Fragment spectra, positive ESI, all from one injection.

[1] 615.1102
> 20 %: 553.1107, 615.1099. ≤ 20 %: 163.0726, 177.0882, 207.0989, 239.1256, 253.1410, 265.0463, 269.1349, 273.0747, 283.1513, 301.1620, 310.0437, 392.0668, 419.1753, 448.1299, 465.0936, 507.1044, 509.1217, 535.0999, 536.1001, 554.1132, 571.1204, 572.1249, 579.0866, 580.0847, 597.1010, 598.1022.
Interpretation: Best ion formula, uncertain: C30H24NaO13+. Confidence 0.86. Observed at 5.1 min.
Peak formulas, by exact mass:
- 615.1099 precursor
- 597.1010 C30H22NaO12+ (loss of H2O)
- 571.1204 C29H24NaO11+ (loss of CO2)
- 553.1107 C29H22NaO10+ (loss of CH2O3)
- 535.0999 C29H20NaO9+ (loss of CH4O4)
- 509.1217 C28H22NaO8+
- 507.1044 C28H20NaO8+
- 465.0936 C26H18NaO7+
- 265.0463 C14H10NaO4+
- 163.0726 C8H12NaO2+

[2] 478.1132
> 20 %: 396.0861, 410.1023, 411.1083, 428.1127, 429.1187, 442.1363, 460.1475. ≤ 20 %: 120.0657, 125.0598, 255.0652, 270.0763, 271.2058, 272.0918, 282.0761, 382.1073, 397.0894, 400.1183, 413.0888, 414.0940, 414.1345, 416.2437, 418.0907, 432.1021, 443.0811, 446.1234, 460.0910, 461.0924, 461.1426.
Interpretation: Mass differences fit HCl to 442.1363. Low-mass fragments fit 125.0598 C7H9O2+, 120.0657 C4H10NO3+. Observed at 5.4 min.

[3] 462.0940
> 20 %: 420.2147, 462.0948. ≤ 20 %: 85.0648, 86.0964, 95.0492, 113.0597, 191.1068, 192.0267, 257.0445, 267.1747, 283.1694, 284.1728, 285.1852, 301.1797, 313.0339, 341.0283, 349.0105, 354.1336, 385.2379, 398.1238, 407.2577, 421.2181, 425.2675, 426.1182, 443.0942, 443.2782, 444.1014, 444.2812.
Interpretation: Mass differences fit HCl to 426.1182. Low-mass fragments fit 113.0597 C6H9O2+, 95.0492 C6H7O+, 86.0964 C5H12N+, 85.0648 C5H9O+. Observed at 5.4 min.

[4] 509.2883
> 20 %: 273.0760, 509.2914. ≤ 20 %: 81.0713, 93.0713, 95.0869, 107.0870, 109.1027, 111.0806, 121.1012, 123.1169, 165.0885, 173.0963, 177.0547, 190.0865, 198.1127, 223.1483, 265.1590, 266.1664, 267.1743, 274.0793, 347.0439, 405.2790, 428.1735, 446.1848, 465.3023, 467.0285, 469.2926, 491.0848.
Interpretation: Low-mass fragments fit 123.1169 C9H15+, 121.1012 C9H13+, 111.0806 C7H11O+. Observed at 5.4 min.

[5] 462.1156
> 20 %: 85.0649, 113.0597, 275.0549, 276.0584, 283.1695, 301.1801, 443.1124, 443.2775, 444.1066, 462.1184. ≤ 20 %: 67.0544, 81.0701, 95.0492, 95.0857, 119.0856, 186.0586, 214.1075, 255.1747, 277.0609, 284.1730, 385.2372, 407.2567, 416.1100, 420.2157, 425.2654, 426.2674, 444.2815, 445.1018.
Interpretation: The ion is C23H21NNaO8+. Another ion of the same compound would help confirm this. Observed at 5.6 min.

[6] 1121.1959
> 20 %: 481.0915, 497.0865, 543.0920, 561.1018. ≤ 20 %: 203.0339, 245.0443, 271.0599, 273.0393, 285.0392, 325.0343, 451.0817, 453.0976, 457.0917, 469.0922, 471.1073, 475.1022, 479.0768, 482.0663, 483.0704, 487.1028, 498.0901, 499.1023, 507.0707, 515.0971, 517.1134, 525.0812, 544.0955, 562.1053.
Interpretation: Best ion formula, uncertain: C58H41O24+. Another ion of the same compound would help confirm this. Much of the strong signal is not assigned to this ion. Observed at 5.6 min.

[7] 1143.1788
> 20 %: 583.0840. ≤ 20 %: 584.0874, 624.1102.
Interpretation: The ion is C58H40NaO24+. Another ion of the same compound would help confirm this. Much of the strong signal is not assigned to this ion. Observed at 5.6 min.

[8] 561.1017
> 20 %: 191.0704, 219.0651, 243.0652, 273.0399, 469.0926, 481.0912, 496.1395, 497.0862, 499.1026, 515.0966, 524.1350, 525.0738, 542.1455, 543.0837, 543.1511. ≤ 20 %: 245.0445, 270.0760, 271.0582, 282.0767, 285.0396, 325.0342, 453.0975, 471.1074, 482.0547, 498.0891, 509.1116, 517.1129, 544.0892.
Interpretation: Likely formula C29H20O12 ([M+H]+, ion C29H21O12+). Confidence 0.89. Observed at 6.4 min.
Possible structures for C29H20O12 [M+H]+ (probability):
- Alternarlactone B, COc1cc(O)c2c(c1)C1=CC(=O)C3(O)Oc4c(O)cc5oc(=O)c6c(O)cc(OC)cc6c5c4C3C1(C)OC2=O (0.09)
- Verrulactone E, COc1cc(O)c2c(c1)C1=CC(=O)C3(O)c4c(OC)cc(O)c5c(=O)oc6cc(O)c(O)c(c6c45)C3C1(C)OC2=O (0.04)
- other (0.87)
Peak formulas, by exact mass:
- 517.1129 C28H21O10+ (loss of CO2)
- 515.0966 C28H19O10+ (loss of CH2O2)
- 499.1026 C28H19O9+ (loss of CH2O3)
- 497.0862 C28H17O9+ (loss of CH2O2 + H2O)
- 481.0912 C28H17O8+ (loss of CH4O4)
- 471.1074 C27H19O8+ (loss of C2H2O4)
- 469.0926 C27H17O8+ (loss of C2H4O4)
- 453.0975 C27H17O7+
- 325.0342 C17H9O7+
- 285.0396 C15H9O6+
- 273.0399 C14H9O6+
- 245.0445 C13H9O5+
- 243.0652 C14H11O4+
- 219.0651 C12H11O4+
- 191.0704 C11H11O3+

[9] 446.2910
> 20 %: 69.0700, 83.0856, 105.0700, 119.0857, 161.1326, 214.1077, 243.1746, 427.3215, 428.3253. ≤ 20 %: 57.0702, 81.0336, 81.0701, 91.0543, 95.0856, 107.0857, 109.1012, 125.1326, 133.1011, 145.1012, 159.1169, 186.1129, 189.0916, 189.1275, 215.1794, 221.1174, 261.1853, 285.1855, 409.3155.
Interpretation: Likely formula C26H39NO5 ([M+H]+, ion C26H40NO5+). Confidence 0.80. Observed at 7.7 min.
Peak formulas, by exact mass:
- 285.1855 C19H25O2+
- 261.1853 C17H25O2+
- 243.1746 C17H23O+
- 221.1174 C13H17O3+
- 215.1794 C16H23+
- 214.1077 C10H16NO4+
- 189.1275 C13H17O+
- 189.0916 C12H13O2+
- 186.1129 C9H16NO3+
- 161.1326 C12H17+
- 159.1169 C12H15+
- 145.1012 C11H13+
- 133.1011 C10H13+
- 125.1326 C9H17+
- 119.0857 C9H11+
- 109.1012 C8H13+
- 107.0857 C8H11+
- 105.0700 C8H9+
- 95.0856 C7H11+
- 91.0543 C7H7+
- 83.0856 C6H11+
- 81.0701 C6H9+
- 81.0336 C5H5O+
- 69.0700 C5H9+
- 57.0702 C4H9+

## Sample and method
Sample origin: Alternaria
Mass spectrometer: Q Exactive
Preparation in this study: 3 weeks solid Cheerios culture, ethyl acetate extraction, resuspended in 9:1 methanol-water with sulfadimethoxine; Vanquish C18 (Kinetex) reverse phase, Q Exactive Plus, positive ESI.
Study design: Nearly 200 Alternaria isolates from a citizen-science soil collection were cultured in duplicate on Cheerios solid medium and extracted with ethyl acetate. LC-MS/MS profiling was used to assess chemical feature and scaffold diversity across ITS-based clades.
Extract: ethyl acetate
Material: fungal culture extract
Time: 3 weeks
Method: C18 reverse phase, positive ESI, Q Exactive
Study: Chemical and Genetic Fungal Diversity
Keywords: LCMS, ALTERNARIA
